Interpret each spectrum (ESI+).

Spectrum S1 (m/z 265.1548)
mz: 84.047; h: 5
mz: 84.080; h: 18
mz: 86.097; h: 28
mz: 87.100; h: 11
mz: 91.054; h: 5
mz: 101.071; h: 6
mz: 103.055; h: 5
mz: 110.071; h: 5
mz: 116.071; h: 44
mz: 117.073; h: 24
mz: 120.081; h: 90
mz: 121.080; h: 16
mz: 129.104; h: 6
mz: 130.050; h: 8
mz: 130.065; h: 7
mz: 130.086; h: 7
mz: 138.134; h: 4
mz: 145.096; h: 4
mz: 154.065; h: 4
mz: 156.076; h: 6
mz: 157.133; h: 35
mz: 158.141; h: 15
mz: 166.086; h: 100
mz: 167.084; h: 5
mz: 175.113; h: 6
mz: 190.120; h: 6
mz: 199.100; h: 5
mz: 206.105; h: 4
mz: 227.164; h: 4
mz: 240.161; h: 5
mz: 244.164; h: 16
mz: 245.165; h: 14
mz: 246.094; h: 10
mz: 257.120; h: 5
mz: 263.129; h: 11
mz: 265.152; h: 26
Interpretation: Ion C14H21N2O3+, likely [M+H]+ of C14H20N2O3; structure open. Class: Carboxylic acids and derivatives. (p = 0.82). RT = 1.8 min.
Chance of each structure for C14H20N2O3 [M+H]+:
- 0.20 2-(5-aminopentanoylamino)-3-phenylpropanoic acid, NCCCCC(=O)NC(Cc1ccccc1)C(=O)O
- 0.80 none of these
Assigned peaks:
- 84.080 C5H10N+ (C9H11NO3 lost)
- 86.097 C5H12N+ (C9H9NO3 lost)
- 91.054 C7H7+ (C7H14N2O3 lost)
- 101.071 C4H9N2O+ (C10H12O2 lost)
- 103.055 C8H7+ (C6H14N2O3 lost)
- 116.071 C5H10NO2+ (C9H11NO lost)
- 120.081 C8H10N+ (C6H11NO3 lost)
- 130.050 C5H8NO3+ (C9H13N lost)
- 130.065 C9H8N+ (C5H13NO3 lost)
- 130.086 C6H12NO2+ (C8H9NO lost)
- 154.065 C11H8N+ (C3H13NO3 lost)
- 157.133 C8H17N2O+ (C6H4O2 lost)
- 166.086 C9H12NO2+ (C5H9NO lost)
- 175.113 C12H15O+ (C2H6N2O2 lost)
- 265.152 precursor

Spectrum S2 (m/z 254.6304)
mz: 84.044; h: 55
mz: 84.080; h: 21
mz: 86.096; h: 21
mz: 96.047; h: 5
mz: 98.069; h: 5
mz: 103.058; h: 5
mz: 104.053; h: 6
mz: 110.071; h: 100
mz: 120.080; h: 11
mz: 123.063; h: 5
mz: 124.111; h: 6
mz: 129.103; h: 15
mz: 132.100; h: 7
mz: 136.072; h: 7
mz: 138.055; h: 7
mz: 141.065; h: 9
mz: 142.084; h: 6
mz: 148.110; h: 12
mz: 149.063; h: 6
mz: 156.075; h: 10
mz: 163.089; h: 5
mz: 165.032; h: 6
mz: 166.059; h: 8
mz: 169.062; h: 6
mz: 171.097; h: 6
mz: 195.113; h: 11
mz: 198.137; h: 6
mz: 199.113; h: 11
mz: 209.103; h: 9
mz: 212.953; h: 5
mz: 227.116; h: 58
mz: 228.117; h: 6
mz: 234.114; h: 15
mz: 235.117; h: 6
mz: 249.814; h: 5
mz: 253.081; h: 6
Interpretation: Not annotated. RT = 1.8 min

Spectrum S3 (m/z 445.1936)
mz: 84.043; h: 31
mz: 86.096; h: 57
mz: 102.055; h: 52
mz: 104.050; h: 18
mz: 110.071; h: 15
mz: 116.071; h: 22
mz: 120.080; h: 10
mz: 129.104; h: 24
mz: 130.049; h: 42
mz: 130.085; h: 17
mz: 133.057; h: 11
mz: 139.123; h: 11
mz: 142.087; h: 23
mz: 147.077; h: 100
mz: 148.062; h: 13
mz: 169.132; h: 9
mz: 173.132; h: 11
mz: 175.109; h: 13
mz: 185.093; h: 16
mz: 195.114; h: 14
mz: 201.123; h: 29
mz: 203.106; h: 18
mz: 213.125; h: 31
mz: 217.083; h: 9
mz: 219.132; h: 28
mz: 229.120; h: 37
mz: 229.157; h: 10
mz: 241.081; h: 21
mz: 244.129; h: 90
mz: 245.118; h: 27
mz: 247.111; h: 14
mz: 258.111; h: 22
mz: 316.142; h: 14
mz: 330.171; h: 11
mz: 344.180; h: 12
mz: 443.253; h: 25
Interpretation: By mass alone: 142.087 C7H12NO2+, 139.123 C8H15N2+, 130.049 C5H8NO3+, 120.080 C8H10N+, 116.071 C5H10NO2+, 104.050 C7H6N+, 102.055 C4H8NO2+, 86.096 C5H12N+. RT = 1.9 min

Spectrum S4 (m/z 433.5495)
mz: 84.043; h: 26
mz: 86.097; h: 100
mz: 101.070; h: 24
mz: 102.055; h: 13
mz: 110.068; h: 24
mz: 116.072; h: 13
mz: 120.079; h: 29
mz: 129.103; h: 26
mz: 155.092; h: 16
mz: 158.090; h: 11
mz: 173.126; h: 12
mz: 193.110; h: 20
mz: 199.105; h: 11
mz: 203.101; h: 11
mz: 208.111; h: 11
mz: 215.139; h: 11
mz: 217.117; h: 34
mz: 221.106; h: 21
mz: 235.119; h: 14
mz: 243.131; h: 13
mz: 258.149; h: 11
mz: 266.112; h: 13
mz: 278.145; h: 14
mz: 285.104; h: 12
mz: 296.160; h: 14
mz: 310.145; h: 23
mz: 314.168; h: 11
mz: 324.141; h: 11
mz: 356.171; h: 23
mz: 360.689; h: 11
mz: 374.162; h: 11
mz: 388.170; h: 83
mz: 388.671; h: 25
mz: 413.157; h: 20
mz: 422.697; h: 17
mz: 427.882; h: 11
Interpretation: By mass alone: 155.092 C6H11N4O+, 129.103 C6H13N2O+, 102.055 C4H8NO2+, 101.070 C4H9N2O+, 86.097 C5H12N+. RT = 1.9 min

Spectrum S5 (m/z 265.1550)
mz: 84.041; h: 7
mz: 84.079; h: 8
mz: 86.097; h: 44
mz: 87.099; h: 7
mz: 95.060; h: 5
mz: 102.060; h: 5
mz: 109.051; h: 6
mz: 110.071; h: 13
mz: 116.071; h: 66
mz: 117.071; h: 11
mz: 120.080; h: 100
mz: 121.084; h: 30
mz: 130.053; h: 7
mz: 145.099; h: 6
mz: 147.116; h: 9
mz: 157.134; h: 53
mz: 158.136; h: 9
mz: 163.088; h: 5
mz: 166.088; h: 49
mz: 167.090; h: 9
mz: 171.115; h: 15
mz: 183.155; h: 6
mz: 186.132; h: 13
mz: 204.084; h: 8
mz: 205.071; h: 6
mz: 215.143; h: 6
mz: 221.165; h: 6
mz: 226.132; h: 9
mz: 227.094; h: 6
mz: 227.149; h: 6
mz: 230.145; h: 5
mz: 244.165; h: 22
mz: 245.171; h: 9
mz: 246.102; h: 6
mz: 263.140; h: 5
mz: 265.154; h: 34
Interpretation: Ion C14H21N2O3+, likely [M+H]+ of C14H20N2O3; structure open. Class: Carboxylic acids and derivatives. (p = 0.79). RT = 1.8 min.
Chance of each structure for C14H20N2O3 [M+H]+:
- 0.20 2-(5-aminopentanoylamino)-3-phenylpropanoic acid, NCCCCC(=O)NC(Cc1ccccc1)C(=O)O
- 0.05 Valylphenylalanine, CC(C)C(N)C(=O)NC(Cc1ccccc1)C(=O)O
- 0.75 none of these
Assigned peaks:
- 86.097 C5H12N+ (C9H9NO3 lost)
- 95.060 C5H7N2+ (C9H14O3 lost)
- 116.071 C5H10NO2+ (C9H11NO lost)
- 117.071 C9H9+ (C5H12N2O3 lost)
- 120.080 C8H10N+ (C6H11NO3 lost)
- 147.116 C11H15+ (C3H6N2O3 lost)
- 157.134 C8H17N2O+ (C6H4O2 lost)
- 221.165 C13H21N2O+ (CO2 lost)
- 265.154 precursor

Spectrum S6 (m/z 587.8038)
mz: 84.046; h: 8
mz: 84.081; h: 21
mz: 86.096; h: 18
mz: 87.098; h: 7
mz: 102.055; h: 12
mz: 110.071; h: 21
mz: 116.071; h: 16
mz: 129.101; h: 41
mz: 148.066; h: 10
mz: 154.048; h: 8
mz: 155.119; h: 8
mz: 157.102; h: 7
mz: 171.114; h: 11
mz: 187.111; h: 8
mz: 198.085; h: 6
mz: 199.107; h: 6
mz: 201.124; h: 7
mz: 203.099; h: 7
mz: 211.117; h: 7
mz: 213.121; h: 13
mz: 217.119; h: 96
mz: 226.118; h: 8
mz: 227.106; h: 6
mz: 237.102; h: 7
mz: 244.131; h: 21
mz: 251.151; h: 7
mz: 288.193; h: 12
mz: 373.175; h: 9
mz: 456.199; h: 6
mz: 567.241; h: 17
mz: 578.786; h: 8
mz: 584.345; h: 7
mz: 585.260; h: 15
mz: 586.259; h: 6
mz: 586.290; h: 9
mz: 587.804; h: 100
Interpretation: By mass alone: 157.102 C12H13+, 155.119 C8H15N2O+, 116.071 C5H10NO2+, 102.055 C4H8NO2+, 86.096 C5H12N+, 84.081 C5H10N+. RT = 1.8 min

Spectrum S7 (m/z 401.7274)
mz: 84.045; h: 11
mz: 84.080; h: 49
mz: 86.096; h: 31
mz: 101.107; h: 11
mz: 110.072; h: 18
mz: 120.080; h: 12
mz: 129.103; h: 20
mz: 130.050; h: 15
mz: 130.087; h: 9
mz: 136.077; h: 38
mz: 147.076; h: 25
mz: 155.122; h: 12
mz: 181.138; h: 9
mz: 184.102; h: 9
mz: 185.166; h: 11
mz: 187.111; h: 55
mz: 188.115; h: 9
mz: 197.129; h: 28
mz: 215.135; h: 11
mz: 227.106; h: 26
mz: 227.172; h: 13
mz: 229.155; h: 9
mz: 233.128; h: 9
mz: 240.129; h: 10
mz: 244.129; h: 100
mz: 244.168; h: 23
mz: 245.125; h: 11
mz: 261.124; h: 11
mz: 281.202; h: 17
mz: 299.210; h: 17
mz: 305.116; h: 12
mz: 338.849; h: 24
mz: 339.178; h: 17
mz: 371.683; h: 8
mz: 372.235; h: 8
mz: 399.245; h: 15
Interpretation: By mass alone: 147.076 C5H11N2O3+, 130.087 C6H12NO2+, 130.050 C5H8NO3+, 129.103 C6H13N2O+, 120.080 C8H10N+, 101.107 C5H13N2+, 86.096 C5H12N+, 84.080 C5H10N+, 84.045 C4H6NO+. RT = 1.8 min

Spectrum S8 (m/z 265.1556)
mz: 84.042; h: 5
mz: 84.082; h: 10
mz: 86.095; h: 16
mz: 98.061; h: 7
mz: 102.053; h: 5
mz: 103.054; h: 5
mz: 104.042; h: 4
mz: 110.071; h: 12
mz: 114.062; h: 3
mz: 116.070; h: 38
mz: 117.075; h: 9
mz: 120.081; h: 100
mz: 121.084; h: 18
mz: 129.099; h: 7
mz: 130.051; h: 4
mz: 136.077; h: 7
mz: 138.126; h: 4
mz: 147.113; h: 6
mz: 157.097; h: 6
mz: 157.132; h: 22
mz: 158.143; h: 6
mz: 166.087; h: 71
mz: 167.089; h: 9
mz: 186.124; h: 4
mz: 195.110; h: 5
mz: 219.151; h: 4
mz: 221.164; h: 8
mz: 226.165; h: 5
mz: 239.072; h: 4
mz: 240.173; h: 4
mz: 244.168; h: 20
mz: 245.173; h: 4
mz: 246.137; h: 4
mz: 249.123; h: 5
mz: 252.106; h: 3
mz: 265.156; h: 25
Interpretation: Ion C14H21N2O3+, likely [M+H]+ of C14H20N2O3; structure open. Class: Carboxylic acids and derivatives. A better scan would help confirm this. (p = 0.90). RT = 1.8 min.
Chance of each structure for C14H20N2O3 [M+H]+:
- 0.19 Valylphenylalanine, CC(C)C(N)C(=O)NC(Cc1ccccc1)C(=O)O
- 0.81 none of these
Assigned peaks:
- 84.082 C5H10N+ (C9H11NO3 lost)
- 98.061 C5H8NO+ (C9H13NO2 lost)
- 103.054 C8H7+ (C6H14N2O3 lost)
- 120.081 C8H10N+ (C6H11NO3 lost)
- 147.113 C6H15N2O2+ (C8H6O lost)
- 157.097 C7H13N2O2+ (C7H8O lost)
- 166.087 C9H12NO2+ (C5H9NO lost)
- 221.164 C13H21N2O+ (CO2 lost)
- 249.123 C13H17N2O3+ (CH4 lost)
- 265.156 precursor

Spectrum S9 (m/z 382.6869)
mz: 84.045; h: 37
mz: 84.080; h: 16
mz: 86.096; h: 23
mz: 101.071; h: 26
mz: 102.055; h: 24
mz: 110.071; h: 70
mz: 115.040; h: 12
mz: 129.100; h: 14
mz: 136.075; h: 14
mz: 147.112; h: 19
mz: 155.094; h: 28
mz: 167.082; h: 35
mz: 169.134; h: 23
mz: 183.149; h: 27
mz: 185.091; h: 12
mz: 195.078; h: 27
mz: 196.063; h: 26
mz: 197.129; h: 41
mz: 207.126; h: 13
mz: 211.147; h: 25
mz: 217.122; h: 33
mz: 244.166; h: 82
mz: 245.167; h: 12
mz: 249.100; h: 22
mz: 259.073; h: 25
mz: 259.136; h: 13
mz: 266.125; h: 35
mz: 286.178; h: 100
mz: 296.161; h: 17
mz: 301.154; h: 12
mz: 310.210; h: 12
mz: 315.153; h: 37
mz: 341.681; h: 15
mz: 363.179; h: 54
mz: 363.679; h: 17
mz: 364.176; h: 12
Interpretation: By mass alone: 147.112 C6H15N2O2+, 115.040 C5H7O3+, 102.055 C4H8NO2+, 101.071 C4H9N2O+, 86.096 C5H12N+, 84.080 C5H10N+, 84.045 C4H6NO+. RT = 1.9 min

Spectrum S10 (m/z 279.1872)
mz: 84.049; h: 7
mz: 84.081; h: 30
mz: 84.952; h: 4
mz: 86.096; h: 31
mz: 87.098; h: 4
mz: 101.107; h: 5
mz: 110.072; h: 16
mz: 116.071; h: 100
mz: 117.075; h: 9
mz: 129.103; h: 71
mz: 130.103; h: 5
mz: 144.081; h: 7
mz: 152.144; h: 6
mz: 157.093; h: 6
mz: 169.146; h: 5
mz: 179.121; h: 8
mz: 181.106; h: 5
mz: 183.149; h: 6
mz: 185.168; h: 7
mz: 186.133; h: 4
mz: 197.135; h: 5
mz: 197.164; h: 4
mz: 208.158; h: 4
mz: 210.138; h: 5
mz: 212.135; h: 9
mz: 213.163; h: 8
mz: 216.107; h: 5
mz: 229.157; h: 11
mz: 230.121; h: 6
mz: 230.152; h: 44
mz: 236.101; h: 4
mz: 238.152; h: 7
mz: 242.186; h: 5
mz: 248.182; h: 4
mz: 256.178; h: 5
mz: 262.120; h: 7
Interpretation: By mass alone: 144.081 C10H10N+, 129.103 C6H13N2O+, 101.107 C5H13N2+, 86.096 C5H12N+, 84.081 C5H10N+. RT = 1.8 min

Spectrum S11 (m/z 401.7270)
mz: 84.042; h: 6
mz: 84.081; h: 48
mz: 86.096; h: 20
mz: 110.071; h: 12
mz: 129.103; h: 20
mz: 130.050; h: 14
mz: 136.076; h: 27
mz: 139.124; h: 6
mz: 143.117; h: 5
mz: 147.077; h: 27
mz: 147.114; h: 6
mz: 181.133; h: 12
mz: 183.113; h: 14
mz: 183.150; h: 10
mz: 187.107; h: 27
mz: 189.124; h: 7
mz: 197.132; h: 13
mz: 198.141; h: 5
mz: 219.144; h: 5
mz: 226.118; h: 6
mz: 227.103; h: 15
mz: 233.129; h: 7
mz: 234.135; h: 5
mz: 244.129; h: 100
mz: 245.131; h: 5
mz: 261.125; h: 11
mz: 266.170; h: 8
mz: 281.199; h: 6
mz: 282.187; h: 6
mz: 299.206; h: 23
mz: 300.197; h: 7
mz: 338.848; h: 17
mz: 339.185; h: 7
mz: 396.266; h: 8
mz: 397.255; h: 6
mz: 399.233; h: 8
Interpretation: By mass alone: 139.124 C8H15N2+, 136.076 C8H10NO+, 130.050 C5H8NO3+, 110.071 C5H8N3+, 86.096 C5H12N+, 84.081 C5H10N+. RT = 1.8 min

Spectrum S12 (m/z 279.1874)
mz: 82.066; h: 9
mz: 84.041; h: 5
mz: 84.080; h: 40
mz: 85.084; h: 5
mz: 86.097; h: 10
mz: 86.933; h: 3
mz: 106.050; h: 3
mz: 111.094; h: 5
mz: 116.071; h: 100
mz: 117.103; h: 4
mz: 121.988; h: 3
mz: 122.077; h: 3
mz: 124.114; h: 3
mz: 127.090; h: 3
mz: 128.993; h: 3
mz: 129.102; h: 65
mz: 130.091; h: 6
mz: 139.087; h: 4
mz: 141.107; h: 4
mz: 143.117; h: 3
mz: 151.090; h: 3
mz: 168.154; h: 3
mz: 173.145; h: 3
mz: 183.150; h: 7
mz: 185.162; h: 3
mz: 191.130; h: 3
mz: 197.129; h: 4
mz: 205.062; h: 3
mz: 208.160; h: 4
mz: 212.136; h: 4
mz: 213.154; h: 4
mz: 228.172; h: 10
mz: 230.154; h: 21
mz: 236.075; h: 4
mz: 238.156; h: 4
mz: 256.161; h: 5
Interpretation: By mass alone: 116.071 C5H10NO2+, 86.097 C5H12N+, 84.080 C5H10N+, 82.066 C5H8N+. RT = 1.8 min

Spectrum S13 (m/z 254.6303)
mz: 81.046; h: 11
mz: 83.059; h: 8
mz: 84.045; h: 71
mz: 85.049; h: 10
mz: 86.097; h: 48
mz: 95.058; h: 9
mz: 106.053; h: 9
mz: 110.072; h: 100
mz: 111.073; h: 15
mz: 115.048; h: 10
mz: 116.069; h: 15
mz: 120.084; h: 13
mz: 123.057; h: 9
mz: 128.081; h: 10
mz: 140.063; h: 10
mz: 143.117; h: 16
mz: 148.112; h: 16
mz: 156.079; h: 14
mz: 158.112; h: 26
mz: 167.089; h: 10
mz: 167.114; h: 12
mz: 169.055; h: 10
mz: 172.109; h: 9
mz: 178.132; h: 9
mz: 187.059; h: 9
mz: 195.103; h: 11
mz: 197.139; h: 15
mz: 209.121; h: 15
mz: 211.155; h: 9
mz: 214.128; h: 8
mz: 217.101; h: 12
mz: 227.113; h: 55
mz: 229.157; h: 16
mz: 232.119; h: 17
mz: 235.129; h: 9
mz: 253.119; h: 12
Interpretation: Unassigned. RT = 1.9 min

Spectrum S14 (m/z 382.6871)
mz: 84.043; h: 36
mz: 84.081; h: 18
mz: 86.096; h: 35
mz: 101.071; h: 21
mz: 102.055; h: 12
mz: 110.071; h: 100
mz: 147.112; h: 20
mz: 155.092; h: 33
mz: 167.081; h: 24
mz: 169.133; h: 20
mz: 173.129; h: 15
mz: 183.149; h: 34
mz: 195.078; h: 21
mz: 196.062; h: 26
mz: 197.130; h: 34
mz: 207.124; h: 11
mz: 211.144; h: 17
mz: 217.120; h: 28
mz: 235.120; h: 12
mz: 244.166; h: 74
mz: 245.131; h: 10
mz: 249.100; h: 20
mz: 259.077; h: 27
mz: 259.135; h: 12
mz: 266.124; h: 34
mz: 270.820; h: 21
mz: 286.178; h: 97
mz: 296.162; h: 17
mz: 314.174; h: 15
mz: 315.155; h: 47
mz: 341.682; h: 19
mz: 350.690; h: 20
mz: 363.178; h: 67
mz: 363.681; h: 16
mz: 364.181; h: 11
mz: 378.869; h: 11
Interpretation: By mass alone: 147.112 C6H15N2O2+, 102.055 C4H8NO2+, 101.071 C4H9N2O+, 86.096 C5H12N+, 84.081 C5H10N+. RT = 1.9 min

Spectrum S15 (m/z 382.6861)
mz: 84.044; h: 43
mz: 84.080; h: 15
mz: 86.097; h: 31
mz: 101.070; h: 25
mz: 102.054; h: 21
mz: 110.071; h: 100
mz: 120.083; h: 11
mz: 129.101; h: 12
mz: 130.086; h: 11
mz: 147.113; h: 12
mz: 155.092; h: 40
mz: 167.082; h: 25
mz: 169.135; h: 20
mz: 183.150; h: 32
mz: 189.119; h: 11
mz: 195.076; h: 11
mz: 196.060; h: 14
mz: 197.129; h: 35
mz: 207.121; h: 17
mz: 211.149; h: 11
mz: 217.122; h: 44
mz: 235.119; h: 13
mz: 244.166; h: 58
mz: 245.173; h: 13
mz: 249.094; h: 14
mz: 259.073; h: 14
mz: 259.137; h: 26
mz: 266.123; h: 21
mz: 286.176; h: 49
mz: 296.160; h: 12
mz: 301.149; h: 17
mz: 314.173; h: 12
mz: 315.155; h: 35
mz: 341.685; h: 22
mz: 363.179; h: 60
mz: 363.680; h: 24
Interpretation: By mass alone: 169.135 C9H17N2O+, 155.092 C6H11N4O+, 102.054 C4H8NO2+, 86.097 C5H12N+, 84.080 C5H10N+, 84.044 C4H6NO+. RT = 1.8 min

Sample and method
Source: Escherichia coli
Instrument: maXis 4G
Preparation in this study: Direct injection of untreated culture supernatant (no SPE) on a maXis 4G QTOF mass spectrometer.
Method: direct injection, maXis 4G
Setting: American Gut bloom isolates
Material: culture supernatant
Extract: untreated, no SPE
Data set: AMG Bloom Attack untreated supernatant
Repository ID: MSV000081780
